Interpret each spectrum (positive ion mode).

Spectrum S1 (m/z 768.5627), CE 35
mz 740.549 intens 101; mz 656.453 intens 423; mz 655.386 intens 504; mz 627.349 intens 99; mz 589.535 intens 1000; mz 571.536 intens 253; mz 558.317 intens 92; mz 540.411 intens 84 <C27H58NO9+>; mz 491.459 intens 87; mz 337.284 intens 89
Tentatively the lipid HexCer 37:4;O4 (C43H77NO10, [M+H]+). A better scan would help confirm this. Elutes at 3071 s.

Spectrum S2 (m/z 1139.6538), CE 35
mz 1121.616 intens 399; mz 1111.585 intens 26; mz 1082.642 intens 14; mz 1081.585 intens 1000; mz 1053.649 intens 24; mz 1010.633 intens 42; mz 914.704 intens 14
[M+K]+ of C60H92N8O11; probably Aureobasidin A, CCC(C)C1NC(=O)C2CCCN2C(=O)C(Cc2ccccc2)N(C)C(=O)C(Cc2ccccc2)NC(=O)C(C(C)C)N(C)C(=O)C(C(C)CC)OC(=O)C(C(C)(C)O)N(C)C(=O)C(CC(C)C)NC(=O)C(C(C)C)N(C)C1=O or a near isomer. This ion alone may not settle the call. Elutes at 3071 s.

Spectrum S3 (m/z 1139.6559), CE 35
mz 1122.506 intens 12; mz 1121.605 intens 412; mz 1111.686 intens 28; mz 1082.634 intens 21; mz 1081.610 intens 1000 <C57H86KN8O10+ (loss of C3H6O)>; mz 1053.586 intens 31; mz 1010.620 intens 45; mz 914.597 intens 19; mz 879.478 intens 12
[M+K]+ of C60H92N8O11; probably Aureobasidin A, CCC(C)C1NC(=O)C2CCCN2C(=O)C(Cc2ccccc2)N(C)C(=O)C(Cc2ccccc2)NC(=O)C(C(C)C)N(C)C(=O)C(C(C)CC)OC(=O)C(C(C)(C)O)N(C)C(=O)C(CC(C)C)NC(=O)C(C(C)C)N(C)C1=O or a near isomer. This ion alone may not settle the call. Elutes at 3073 s.

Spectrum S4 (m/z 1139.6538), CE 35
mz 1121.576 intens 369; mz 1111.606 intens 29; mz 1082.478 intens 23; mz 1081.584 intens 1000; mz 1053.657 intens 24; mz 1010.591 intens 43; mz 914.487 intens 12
[M+K]+ of C60H92N8O11; probably Aureobasidin A, CCC(C)C1NC(=O)C2CCCN2C(=O)C(Cc2ccccc2)N(C)C(=O)C(Cc2ccccc2)NC(=O)C(C(C)C)N(C)C(=O)C(C(C)CC)OC(=O)C(C(C)(C)O)N(C)C(=O)C(CC(C)C)NC(=O)C(C(C)C)N(C)C1=O or a near isomer. This ion alone may not settle the call. Elutes at 3077 s.

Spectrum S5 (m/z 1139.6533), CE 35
mz 1122.606 intens 15; mz 1121.566 intens 391; mz 1111.618 intens 27; mz 1082.645 intens 23; mz 1081.571 intens 1000 <C56H82KN8O11+ (loss of C4H10)>; mz 1053.666 intens 26; mz 1010.546 intens 45; mz 914.448 intens 15
[M+K]+ of C60H92N8O11; probably Aureobasidin A, CCC(C)C1NC(=O)C2CCCN2C(=O)C(Cc2ccccc2)N(C)C(=O)C(Cc2ccccc2)NC(=O)C(C(C)C)N(C)C(=O)C(C(C)CC)OC(=O)C(C(C)(C)O)N(C)C(=O)C(CC(C)C)NC(=O)C(C(C)C)N(C)C1=O or a near isomer. This ion alone may not settle the call. Elutes at 3079 s.

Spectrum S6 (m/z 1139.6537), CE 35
mz 1121.686 intens 382; mz 1111.664 intens 35; mz 1082.607 intens 21; mz 1081.573 intens 1000 <C56H82KN8O11+ (loss of C4H10)>; mz 1053.491 intens 32; mz 1010.438 intens 32; mz 964.641 intens 11; mz 914.461 intens 10
[M+K]+ of C60H92N8O11; probably Aureobasidin A, CCC(C)C1NC(=O)C2CCCN2C(=O)C(Cc2ccccc2)N(C)C(=O)C(Cc2ccccc2)NC(=O)C(C(C)C)N(C)C(=O)C(C(C)CC)OC(=O)C(C(C)(C)O)N(C)C(=O)C(CC(C)C)NC(=O)C(C(C)C)N(C)C1=O or a near isomer. This ion alone may not settle the call. Elutes at 3080 s.

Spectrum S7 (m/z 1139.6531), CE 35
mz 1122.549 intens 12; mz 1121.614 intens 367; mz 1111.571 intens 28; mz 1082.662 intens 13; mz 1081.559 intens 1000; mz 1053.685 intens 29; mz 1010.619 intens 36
Tentative composition C60H92KN8O11+. This ion alone may not settle the call. Some main peaks are unassigned, so the spectrum may be mixed. Elutes at 3082 s.

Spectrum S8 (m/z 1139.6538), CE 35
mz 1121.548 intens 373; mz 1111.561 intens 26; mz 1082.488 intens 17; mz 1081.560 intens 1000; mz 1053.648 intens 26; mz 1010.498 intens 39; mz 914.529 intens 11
Tentative composition C60H92KN8O11+. This ion alone may not settle the call. Some main peaks are unassigned, so the spectrum may be mixed. Elutes at 3084 s.

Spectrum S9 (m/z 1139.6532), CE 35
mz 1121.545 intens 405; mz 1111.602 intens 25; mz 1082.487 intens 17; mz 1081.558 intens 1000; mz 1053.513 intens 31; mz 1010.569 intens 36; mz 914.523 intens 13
Tentative composition C60H92KN8O11+. This ion alone may not settle the call. Some main peaks are unassigned, so the spectrum may be mixed. Elutes at 3086 s.

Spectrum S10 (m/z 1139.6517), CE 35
mz 1121.598 intens 363; mz 1111.741 intens 27; mz 1082.579 intens 34; mz 1081.579 intens 1000 <C56H82KN8O11+ (loss of C4H10)>; mz 1053.562 intens 23; mz 1010.676 intens 34; mz 914.552 intens 12
[M+K]+ of C60H92N8O11; probably Aureobasidin A, CCC(C)C1NC(=O)C2CCCN2C(=O)C(Cc2ccccc2)N(C)C(=O)C(Cc2ccccc2)NC(=O)C(C(C)C)N(C)C(=O)C(C(C)CC)OC(=O)C(C(C)(C)O)N(C)C(=O)C(CC(C)C)NC(=O)C(C(C)C)N(C)C1=O or a near isomer. This ion alone may not settle the call. Elutes at 3088 s.

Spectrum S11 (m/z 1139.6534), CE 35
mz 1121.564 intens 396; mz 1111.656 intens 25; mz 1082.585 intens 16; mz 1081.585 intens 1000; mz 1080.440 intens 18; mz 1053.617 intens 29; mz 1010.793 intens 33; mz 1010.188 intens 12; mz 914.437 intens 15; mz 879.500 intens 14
Tentatively Aureobasidin A, CCC(C)C1NC(=O)C2CCCN2C(=O)C(Cc2ccccc2)N(C)C(=O)C(Cc2ccccc2)NC(=O)C(C(C)C)N(C)C(=O)C(C(C)CC)OC(=O)C(C(C)(C)O)N(C)C(=O)C(CC(C)C)NC(=O)C(C(C)C)N(C)C1=O or a related isomer (C60H92N8O11, [M+K]+). This ion alone may not settle the call. Elutes at 3280 s.

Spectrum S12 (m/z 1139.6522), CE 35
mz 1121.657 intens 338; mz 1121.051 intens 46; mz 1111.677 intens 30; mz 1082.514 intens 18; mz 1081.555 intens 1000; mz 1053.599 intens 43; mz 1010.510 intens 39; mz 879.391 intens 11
Tentative composition C60H92KN8O11+. This ion alone may not settle the call. Some main peaks are unassigned, so the spectrum may be mixed. Elutes at 3282 s.

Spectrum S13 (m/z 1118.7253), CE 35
mz 1091.838 intens 770; mz 1091.141 intens 792; mz 1073.702 intens 779 <C59H93N8O10+ (loss of CH3NO)>; mz 1008.536 intens 832; mz 962.856 intens 866; mz 910.412 intens 698; mz 890.518 intens 1000; mz 828.723 intens 836; mz 785.558 intens 687; mz 763.522 intens 593
Tentative composition C60H96N9O11+. This ion alone may not settle the call. Elutes at 3284 s.

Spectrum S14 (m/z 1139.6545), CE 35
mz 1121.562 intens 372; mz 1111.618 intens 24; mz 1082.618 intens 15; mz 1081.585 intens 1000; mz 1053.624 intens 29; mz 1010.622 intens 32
Tentatively Aureobasidin A, CCC(C)C1NC(=O)C2CCCN2C(=O)C(Cc2ccccc2)N(C)C(=O)C(Cc2ccccc2)NC(=O)C(C(C)C)N(C)C(=O)C(C(C)CC)OC(=O)C(C(C)(C)O)N(C)C(=O)C(CC(C)C)NC(=O)C(C(C)C)N(C)C1=O or a related isomer (C60H92N8O11, [M+K]+). This ion alone may not settle the call. Elutes at 3285 s.

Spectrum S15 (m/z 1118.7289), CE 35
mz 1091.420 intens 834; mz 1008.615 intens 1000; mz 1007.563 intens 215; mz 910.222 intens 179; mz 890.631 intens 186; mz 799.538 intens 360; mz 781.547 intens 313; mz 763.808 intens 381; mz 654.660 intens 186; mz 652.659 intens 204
Tentative composition C60H96N9O11+. This ion alone may not settle the call. Elutes at 3286 s.

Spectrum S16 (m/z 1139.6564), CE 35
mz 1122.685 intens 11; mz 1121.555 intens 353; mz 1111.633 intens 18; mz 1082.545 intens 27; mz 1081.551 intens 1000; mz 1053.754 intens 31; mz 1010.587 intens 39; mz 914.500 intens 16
Tentative composition C60H92KN8O11+. This ion alone may not settle the call. Some main peaks are unassigned, so the spectrum may be mixed. Elutes at 3287 s.

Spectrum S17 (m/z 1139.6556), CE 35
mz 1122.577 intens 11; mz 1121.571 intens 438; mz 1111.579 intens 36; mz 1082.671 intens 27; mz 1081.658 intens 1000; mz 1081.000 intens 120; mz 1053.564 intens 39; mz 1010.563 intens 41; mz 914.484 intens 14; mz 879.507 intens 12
Tentatively Aureobasidin A, CCC(C)C1NC(=O)C2CCCN2C(=O)C(Cc2ccccc2)N(C)C(=O)C(Cc2ccccc2)NC(=O)C(C(C)C)N(C)C(=O)C(C(C)CC)OC(=O)C(C(C)(C)O)N(C)C(=O)C(CC(C)C)NC(=O)C(C(C)C)N(C)C1=O or a related isomer (C60H92N8O11, [M+K]+). This ion alone may not settle the call. Elutes at 3289 s.

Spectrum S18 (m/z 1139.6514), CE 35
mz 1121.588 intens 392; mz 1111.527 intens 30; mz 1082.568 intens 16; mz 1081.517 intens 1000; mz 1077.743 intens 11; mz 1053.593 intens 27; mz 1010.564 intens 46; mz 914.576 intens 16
Tentative composition C60H92KN8O11+. This ion alone may not settle the call. Some main peaks are unassigned, so the spectrum may be mixed. Elutes at 3290 s.

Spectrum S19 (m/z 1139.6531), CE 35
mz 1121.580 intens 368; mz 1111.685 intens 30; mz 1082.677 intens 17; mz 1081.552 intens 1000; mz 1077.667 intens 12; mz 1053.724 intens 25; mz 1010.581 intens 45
Tentative composition C60H92KN8O11+. This ion alone may not settle the call. Some main peaks are unassigned, so the spectrum may be mixed. Elutes at 3292 s.

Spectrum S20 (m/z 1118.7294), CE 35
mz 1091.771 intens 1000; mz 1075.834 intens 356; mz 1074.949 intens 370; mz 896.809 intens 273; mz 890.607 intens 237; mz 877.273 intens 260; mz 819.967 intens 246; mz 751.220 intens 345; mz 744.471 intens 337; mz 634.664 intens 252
Tentative composition C60H96N9O11+. This ion alone may not settle the call. Some main peaks are unassigned, so the spectrum may be mixed. Elutes at 3292 s.

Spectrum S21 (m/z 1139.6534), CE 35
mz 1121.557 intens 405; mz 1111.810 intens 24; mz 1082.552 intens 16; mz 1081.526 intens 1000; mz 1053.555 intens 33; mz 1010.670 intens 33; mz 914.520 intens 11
Tentative composition C60H92KN8O11+. This ion alone may not settle the call. Some main peaks are unassigned, so the spectrum may be mixed. Elutes at 3294 s.

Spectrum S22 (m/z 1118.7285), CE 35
mz 1091.711 intens 1000 <C59H95N8O11+ (loss of HCN)>; mz 1023.890 intens 133; mz 1008.675 intens 567 <C55H90N7O10+ (loss of C5H6N2O)>; mz 962.494 intens 233; mz 910.663 intens 188; mz 893.205 intens 170; mz 877.425 intens 537; mz 833.790 intens 182; mz 809.468 intens 156; mz 654.270 intens 269 <C33H40N3O11+>
Tentative composition C60H96N9O11+. This ion alone may not settle the call. Elutes at 3295 s.

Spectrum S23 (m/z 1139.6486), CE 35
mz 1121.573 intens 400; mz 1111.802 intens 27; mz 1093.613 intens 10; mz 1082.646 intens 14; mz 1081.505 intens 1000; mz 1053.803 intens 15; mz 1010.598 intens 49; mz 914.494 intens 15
Tentative composition C60H92KN8O11+. This ion alone may not settle the call. Some main peaks are unassigned, so the spectrum may be mixed. Elutes at 3296 s.

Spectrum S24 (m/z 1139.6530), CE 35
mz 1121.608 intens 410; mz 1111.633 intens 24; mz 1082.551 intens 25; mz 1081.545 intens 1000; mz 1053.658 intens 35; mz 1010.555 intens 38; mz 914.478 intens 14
Tentative composition C60H92KN8O11+. This ion alone may not settle the call. Some main peaks are unassigned, so the spectrum may be mixed. Elutes at 3298 s.

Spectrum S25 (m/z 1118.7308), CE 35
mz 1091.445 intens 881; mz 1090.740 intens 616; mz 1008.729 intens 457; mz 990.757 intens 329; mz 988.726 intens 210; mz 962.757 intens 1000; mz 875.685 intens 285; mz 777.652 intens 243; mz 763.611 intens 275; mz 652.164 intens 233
Tentative composition C60H96N9O11+. This ion alone may not settle the call. Elutes at 3298 s.

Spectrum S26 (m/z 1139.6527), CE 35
mz 1121.622 intens 385; mz 1111.575 intens 29; mz 1082.544 intens 21; mz 1081.571 intens 1000 <C56H82KN8O11+ (loss of C4H10)>; mz 1053.758 intens 25; mz 1010.449 intens 37; mz 914.564 intens 14; mz 879.276 intens 12
Tentatively Aureobasidin A, CCC(C)C1NC(=O)C2CCCN2C(=O)C(Cc2ccccc2)N(C)C(=O)C(Cc2ccccc2)NC(=O)C(C(C)C)N(C)C(=O)C(C(C)CC)OC(=O)C(C(C)(C)O)N(C)C(=O)C(CC(C)C)NC(=O)C(C(C)C)N(C)C1=O or a related isomer (C60H92N8O11, [M+K]+). This ion alone may not settle the call. Elutes at 3299 s.

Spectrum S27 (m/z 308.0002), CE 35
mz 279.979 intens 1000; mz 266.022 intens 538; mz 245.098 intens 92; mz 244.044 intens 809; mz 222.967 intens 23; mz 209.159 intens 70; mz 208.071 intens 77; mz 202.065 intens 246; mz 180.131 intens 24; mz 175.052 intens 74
Reads as inorganic or metal-containing ion. A better scan would help confirm this. Elutes at 3305 s.

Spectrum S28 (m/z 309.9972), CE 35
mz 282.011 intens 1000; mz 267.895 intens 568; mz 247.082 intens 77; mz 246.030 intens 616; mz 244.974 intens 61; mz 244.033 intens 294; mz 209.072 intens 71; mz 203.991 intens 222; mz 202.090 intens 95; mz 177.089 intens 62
Reads as inorganic or metal-containing ion. A better scan would help confirm this. Elutes at 3305 s.

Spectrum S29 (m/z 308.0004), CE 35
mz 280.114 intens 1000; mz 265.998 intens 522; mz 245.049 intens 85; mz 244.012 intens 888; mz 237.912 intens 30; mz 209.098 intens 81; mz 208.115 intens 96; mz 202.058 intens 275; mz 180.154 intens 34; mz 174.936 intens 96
Reads as inorganic or metal-containing ion. A better scan would help confirm this. Elutes at 3306 s.

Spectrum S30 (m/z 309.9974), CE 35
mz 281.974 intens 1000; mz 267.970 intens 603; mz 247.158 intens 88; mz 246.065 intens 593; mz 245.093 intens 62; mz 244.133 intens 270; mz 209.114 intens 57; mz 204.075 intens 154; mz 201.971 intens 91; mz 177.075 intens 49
Reads as inorganic or metal-containing ion. A better scan would help confirm this. Elutes at 3306 s.

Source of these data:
Source given for the study: Brassica oleracea var. capitata
Instrument: LTQ-FT (Thermo Fisher Scientific)
This injection: cultivar: YR Tenkuu; tissue: leaf; organism: Brassica oleracea var. capitata
Data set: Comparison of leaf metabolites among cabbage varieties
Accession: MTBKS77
